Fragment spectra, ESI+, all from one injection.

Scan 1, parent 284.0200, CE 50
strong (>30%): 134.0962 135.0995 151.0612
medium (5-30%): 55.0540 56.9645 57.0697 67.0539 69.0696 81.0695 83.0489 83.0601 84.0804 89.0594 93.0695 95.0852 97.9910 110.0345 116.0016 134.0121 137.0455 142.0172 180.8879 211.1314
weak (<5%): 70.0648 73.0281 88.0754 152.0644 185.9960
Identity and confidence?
Low-mass fragments fit 83.0601 C4H7N2+, 83.0489 C5H7O+, 69.0696 C5H9+, 67.0539 C5H7+, 57.0697 C4H9+, 55.0540 C4H7+.

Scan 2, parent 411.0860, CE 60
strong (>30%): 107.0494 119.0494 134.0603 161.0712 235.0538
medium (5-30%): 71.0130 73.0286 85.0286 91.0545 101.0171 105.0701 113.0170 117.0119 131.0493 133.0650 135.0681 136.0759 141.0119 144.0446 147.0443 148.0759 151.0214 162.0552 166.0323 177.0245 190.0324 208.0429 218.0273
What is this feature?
Mass differences fit C6H8O6 to 235.0538. Ranked ion formulas (unconfirmed): C17H19N2O8S+, score 0.81. Top candidate: [M+H]+ of C17H18N2O8S. Assuming C17H19N2O8S+: peaks explained: 235.0538 C11H11N2O2S+, 218.0273 C11H8NO2S+, 208.0429 C10H10NO2S+, 190.0324 C10H8NOS+, 166.0323 C8H8NOS+, 162.0552 C9H8NO2+, 161.0712 C9H9N2O+, 151.0214 C8H7OS+, 148.0759 C9H10NO+, 147.0443 C9H7O2+, 144.0446 C9H6NO+, 141.0119 C5H5N2OS+, 136.0759 C8H10NO+, 134.0603 C8H8NO+, 133.0650 C9H9O+, 131.0493 C9H7O+, 119.0494 C8H7O+, 117.0119 C3H5N2OS+, 113.0170 C4H5N2S+, 107.0494 C7H7O+, 105.0701 C8H9+, 101.0171 C3H5N2S+, 91.0545 C7H7+, 85.0286 C4H5O2+, 73.0286 C3H5O2+, 71.0130 C3H3O2+.

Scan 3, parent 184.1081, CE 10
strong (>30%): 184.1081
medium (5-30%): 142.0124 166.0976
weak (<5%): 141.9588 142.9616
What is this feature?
Ion C8H14N3O2+, likely [M+H]+ of C8H13N3O2; structure open. (p = 0.90).
Peaks:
- 184.1081 precursor
- 166.0976 C8H12N3O+ (H2O lost)

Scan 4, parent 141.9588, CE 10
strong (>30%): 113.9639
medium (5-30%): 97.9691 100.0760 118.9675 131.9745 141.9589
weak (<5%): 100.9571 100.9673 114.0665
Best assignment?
Likely inorganic or metal-containing ion. (p = 0.80).

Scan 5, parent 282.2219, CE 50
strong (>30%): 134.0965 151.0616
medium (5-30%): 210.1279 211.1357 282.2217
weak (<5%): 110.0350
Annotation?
Tentatively N-phenyl-4-(2,4,4-trimethylpentan-2-yl)aniline, CC(C)(C)CC(C)(C)c1ccc(Nc2ccccc2)cc1 (C20H27N, [M+H]+). Likely class: Benzene and substituted derivatives. (p = 0.54).
Peaks:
- 282.2217 precursor
- 210.1279 C15H16N+ (C5H12 lost)
- 134.0965 C9H12N+
Possible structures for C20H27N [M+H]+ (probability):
- N-phenyl-4-(2,4,4-trimethylpentan-2-yl)aniline, CC(C)(C)CC(C)(C)c1ccc(Nc2ccccc2)cc1: 54%
- DBDPA, CC(C)(C)c1ccc(Nc2ccc(C(C)(C)C)cc2)cc1: 10%
- 4-(2-methylheptan-2-yl)-N-phenylaniline, CCCCCC(C)(C)c1ccc(Nc2ccccc2)cc1: 6%
- other: 30%

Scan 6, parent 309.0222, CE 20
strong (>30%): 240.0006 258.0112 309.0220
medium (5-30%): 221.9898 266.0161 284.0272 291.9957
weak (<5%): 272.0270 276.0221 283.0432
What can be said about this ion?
Likely metal adduct ion. (p = 0.56).

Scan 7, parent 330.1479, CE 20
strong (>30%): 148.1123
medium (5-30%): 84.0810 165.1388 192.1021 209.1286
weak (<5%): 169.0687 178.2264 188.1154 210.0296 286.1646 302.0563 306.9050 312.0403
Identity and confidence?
Low-mass fragments fit 165.1388 C10H17N2+, 148.1123 C10H14N+, 84.0810 C5H10N+. Ranked ion formulas (unconfirmed): C14H24N3O4S+, score 0.17.

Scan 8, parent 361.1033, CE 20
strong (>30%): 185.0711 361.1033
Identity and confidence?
Tentative composition C17H17N2O7+. (p = 0.53).
Peaks:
- 361.1033 precursor
- 185.0711 C11H9N2O+

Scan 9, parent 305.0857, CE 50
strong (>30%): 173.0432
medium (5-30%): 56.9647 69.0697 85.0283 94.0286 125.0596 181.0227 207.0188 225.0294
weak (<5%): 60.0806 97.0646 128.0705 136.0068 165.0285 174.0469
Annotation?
Mass differences fit C5H8O4 to 173.0432. Low-mass fragments fit 125.0596 C7H9O2+, 94.0286 C5H4NO+, 85.0283 C4H5O2+, 69.0697 C5H9+. Often a marker: 85.0283 (the acylcarnitine marker); isomers are possible.

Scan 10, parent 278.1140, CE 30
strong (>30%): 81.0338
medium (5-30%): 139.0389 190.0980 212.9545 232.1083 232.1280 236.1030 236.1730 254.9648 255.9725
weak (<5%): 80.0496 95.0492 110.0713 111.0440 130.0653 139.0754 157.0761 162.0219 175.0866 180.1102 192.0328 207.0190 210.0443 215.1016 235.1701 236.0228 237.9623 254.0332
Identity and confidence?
Tentative composition C13H16N3O4+. (p = 0.59).
Peaks:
- 236.1030 C11H14N3O3+ (C2H2O lost)
- 232.1083 C12H14N3O2+ (CH2O2 lost)
- 190.0980 C10H12N3O+ (C3H4O3 lost)
- 157.0761 C10H9N2+
- 139.0389 C7H7O3+
- 111.0440 C6H7O2+
- 110.0713 C5H8N3+
- 81.0338 C5H5O+

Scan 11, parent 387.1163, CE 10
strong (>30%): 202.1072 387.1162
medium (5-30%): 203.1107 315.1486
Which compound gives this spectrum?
Ranked ion formulas (unconfirmed): C15H23N4O4S2+, score 0.15; C17H20N2NaO7+, score 0.10; C12H24N2O10P+, score 0.09.

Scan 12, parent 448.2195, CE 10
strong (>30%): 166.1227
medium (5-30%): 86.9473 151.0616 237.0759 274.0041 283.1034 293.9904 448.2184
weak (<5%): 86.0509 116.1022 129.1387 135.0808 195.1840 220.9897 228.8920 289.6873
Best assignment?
Low-mass fragments fit 166.1227 C10H16NO+, 151.0616 C6H7N4O+. Ranked ion formulas (unconfirmed): C21H30N5O6+, score 0.29.

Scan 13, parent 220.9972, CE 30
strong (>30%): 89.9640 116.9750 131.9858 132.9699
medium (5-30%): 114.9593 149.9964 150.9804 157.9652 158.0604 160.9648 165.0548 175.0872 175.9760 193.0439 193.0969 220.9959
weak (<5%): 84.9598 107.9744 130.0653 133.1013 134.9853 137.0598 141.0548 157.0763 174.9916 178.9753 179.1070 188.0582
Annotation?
Likely inorganic or metal-containing ion. (p = 0.80).

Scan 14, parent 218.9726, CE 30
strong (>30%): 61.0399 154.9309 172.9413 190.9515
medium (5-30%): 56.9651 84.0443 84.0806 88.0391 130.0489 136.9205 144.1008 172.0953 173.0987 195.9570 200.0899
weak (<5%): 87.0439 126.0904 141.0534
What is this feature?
Not annotated.

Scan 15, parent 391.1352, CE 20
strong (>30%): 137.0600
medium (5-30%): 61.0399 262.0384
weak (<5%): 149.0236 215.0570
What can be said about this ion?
Ranked ion formulas (unconfirmed): C15H23N2O10+, score 0.87. Top candidate: [M+H]+ of C15H22N2O10. Assuming C15H23N2O10+: peaks explained: 149.0236 C8H5O3+, 137.0600 C8H9O2+.

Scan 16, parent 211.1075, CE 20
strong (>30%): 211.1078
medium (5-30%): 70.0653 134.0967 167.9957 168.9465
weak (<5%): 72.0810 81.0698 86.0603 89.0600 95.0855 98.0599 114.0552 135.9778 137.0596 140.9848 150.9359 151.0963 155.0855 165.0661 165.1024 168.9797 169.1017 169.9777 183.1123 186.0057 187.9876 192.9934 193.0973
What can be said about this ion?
Ion C10H15N2O3+, likely [M+H]+ of C10H14N2O3; structure open. Likely class: Carboxylic acids and derivatives. This scan alone may not settle the call. (p = 0.81).
Peaks:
- 211.1078 precursor
- 193.0973 C10H13N2O2+ (H2O lost)
- 183.1123 C9H15N2O2+ (CO lost)
- 165.1024 C9H13N2O+ (CH2O2 lost)
- 165.0661 C8H9N2O2+ (C2H6O lost)
- 137.0596 C8H9O2+ (C2H6N2O lost)
- 134.0967 C9H12N+ (CH3NO3 lost)
- 114.0552 C5H8NO2+ (C5H7NO lost)
- 98.0599 C5H8NO+
- 95.0855 C7H11+
- 89.0600 C4H9O2+
- 86.0603 C4H8NO+
- 81.0698 C6H9+
- 72.0810 C4H10N+
- 70.0653 C4H8N+
Possible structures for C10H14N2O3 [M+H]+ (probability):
- Cyclic-Pro-hyp, O=C1C2CC(O)CN2C(=O)C2CCCN12: 35%
- C=CCC1C(=O)N2CCCC2C(=O)N1O: 3%
- other: 62%

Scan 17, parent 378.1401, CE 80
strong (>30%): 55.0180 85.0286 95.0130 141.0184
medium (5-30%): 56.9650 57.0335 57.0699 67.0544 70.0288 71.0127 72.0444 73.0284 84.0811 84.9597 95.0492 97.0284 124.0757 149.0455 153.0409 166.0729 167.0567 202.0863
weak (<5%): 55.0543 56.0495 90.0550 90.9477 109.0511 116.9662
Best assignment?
Tentative composition C15H24NO10+. (p = 0.82).
Peaks:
- 202.0863 C12H12NO2+
- 149.0455 C5H9O5+
- 141.0184 C6H5O4+
- 124.0757 C7H10NO+
- 97.0284 C5H5O2+
- 95.0492 C6H7O+
- 95.0130 C5H3O2+
- 90.0550 C3H8NO2+
- 85.0286 C4H5O2+
- 84.0811 C5H10N+
- 73.0284 C3H5O2+
- 72.0444 C3H6NO+
- 71.0127 C3H3O2+
- 70.0288 C3H4NO+
- 67.0544 C5H7+
- 57.0699 C4H9+
- 57.0335 C3H5O+
- 56.0495 C3H6N+
- 55.0543 C4H7+
- 55.0180 C3H3O+

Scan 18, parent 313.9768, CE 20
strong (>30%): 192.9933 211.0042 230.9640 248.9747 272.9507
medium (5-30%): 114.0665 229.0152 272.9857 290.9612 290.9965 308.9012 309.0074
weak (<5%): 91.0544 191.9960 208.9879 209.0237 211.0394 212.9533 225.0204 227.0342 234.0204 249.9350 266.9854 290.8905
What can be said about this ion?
Ranked ion formulas (unconfirmed): C9H9NNaO6S2+, score 0.20; C8H10Cl2N3O4S+, score 0.11.

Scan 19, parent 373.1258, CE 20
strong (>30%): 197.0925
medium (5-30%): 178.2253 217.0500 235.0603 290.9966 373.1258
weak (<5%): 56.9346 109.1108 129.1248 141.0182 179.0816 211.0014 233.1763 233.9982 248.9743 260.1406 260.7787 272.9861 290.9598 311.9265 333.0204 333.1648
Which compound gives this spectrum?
Mass differences fit C6H8O6 to 197.0925.

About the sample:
Organism listed for the study: Homo sapiens
Data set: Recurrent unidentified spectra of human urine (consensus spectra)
